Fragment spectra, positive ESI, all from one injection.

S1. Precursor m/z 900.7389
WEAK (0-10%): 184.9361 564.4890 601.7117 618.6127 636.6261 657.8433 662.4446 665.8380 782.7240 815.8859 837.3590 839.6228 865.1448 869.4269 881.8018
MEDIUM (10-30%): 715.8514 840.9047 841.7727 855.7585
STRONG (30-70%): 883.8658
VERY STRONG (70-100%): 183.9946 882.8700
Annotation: Tentatively the lipid PC 44:1 (C52H103NO8P, [M]+). Observed at 5026 s.

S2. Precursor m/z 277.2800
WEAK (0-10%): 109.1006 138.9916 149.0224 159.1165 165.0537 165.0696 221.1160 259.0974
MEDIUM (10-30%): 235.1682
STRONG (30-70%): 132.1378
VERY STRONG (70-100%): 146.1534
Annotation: No confident formula. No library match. Observed at 5040 s.

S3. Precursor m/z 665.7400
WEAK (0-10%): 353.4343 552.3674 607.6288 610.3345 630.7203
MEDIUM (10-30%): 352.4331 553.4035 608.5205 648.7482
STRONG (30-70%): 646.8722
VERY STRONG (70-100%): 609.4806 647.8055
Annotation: Reads as inorganic or metal-containing ion. A better scan would help confirm this. Observed at 5007 s.

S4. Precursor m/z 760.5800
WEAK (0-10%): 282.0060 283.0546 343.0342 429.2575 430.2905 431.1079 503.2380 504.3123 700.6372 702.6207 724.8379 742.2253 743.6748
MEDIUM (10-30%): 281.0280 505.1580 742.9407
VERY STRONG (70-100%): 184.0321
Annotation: Best ion formula, uncertain: C42H83NO8P+. A better scan would help confirm this. Observed at 4998 s.

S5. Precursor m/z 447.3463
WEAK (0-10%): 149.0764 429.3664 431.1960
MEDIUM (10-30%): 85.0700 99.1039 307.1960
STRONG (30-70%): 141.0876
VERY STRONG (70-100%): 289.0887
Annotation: Best ion formula, uncertain: C28H47O4+. Much of the strong signal is not assigned to this ion. Observed at 5062 s.

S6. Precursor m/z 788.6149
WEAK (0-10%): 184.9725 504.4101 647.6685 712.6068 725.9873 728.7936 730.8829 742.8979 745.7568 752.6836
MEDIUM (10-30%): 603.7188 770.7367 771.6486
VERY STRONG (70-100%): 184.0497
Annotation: Best ion formula, uncertain: C44H87NO8P+. Observed at 4973 s.

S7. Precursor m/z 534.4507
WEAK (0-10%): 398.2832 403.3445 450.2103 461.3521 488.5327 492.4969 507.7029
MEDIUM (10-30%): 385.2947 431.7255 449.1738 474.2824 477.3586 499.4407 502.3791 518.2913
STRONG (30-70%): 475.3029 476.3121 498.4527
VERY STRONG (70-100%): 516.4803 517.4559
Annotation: Best ion formula, uncertain: C33H60NO4+. Observed at 4981 s.

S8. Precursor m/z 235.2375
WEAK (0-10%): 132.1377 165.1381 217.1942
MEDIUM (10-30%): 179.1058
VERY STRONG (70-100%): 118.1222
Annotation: Best ion formula, uncertain: C12H31N2O2+. The call may need more than this one scan. Observed at 5082 s.
Annotated peaks: 118.1222 C6H16NO+

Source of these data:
Source: Homo sapiens
Instrument: LTQ Orbitrap Velos
Preparation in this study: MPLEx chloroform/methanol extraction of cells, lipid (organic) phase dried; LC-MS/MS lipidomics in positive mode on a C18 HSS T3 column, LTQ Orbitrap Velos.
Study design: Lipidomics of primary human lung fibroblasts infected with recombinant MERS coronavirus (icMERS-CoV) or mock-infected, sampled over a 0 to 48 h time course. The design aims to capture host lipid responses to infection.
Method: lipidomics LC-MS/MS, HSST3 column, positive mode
Treatment: icMERS-CoV infection
Material: primary lung fibroblasts
Time: 24 h
Title: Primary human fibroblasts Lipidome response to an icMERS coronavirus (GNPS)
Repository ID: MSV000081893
